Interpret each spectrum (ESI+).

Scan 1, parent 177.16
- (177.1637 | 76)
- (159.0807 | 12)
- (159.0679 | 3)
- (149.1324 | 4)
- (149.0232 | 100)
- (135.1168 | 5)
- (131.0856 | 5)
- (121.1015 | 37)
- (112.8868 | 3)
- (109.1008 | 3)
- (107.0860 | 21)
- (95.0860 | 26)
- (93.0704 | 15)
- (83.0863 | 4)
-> Unknown. Elutes at 6 s.

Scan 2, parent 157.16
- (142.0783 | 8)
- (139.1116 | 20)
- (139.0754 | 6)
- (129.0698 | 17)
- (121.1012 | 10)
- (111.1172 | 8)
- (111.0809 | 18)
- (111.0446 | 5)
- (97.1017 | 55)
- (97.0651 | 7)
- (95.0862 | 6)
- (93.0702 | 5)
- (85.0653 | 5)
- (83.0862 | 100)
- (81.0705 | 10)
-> Small ions: 111.1172 C8H15+, 97.1017 C7H13+, 83.0862 C6H11+. Elutes at 6 s.

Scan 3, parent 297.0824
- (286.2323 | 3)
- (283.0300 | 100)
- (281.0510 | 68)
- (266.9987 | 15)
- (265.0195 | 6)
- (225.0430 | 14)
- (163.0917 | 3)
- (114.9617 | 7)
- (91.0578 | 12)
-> Probably not a sample metabolite as such: iron adduct ion, FeC10H25O4S+. Elutes at 8 s.

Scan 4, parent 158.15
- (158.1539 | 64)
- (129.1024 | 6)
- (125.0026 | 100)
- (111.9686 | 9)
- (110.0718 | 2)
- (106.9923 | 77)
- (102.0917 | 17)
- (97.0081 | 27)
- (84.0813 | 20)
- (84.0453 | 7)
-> Not annotated. Elutes at 14 s.

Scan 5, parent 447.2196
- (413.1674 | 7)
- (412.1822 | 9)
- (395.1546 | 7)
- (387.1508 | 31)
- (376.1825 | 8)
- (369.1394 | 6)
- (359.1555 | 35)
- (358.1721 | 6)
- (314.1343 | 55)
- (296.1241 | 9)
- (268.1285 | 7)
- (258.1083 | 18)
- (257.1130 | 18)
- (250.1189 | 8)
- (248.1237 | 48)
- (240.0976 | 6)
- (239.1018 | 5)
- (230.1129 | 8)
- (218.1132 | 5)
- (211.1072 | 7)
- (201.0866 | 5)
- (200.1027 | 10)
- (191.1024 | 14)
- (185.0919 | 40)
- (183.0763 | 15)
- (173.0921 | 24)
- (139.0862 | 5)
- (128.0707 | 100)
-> Small ions: 173.0921 C7H13N2O3+. Elutes at 16 s.

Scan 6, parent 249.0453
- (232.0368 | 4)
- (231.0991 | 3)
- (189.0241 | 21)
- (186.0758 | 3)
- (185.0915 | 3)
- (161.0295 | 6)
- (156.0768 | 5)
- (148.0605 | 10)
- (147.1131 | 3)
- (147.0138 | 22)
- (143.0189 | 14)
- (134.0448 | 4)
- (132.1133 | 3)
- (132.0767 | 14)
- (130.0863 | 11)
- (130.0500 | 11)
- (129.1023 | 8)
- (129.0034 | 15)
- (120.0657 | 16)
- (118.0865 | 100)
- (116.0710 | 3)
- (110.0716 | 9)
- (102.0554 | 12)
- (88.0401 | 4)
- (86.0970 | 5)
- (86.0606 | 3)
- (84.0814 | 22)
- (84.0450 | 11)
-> No annotation. Elutes at 17 s.

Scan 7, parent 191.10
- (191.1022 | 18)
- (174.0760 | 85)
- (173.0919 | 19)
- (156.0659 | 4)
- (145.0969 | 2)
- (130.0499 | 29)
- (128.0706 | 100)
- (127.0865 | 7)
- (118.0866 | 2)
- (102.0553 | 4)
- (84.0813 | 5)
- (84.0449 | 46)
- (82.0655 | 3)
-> No annotation. Elutes at 18 s.

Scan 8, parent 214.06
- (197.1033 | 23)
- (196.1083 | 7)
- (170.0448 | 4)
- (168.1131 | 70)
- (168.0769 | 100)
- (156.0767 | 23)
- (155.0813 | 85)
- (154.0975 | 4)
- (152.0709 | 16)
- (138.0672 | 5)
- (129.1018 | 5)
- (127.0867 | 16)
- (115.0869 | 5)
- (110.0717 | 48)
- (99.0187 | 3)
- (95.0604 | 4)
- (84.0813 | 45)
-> No confident match or formula. Elutes at 18 s.

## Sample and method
Sample origin: Streptomyces albus
Acquired on: Q Exactive
Preparation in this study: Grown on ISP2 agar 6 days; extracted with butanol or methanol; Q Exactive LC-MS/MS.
Run details: extract: methanol; strain: J1074; medium: ISP2 agar; time: 6 days
Data set: Streptomyces albus J1074
Accession: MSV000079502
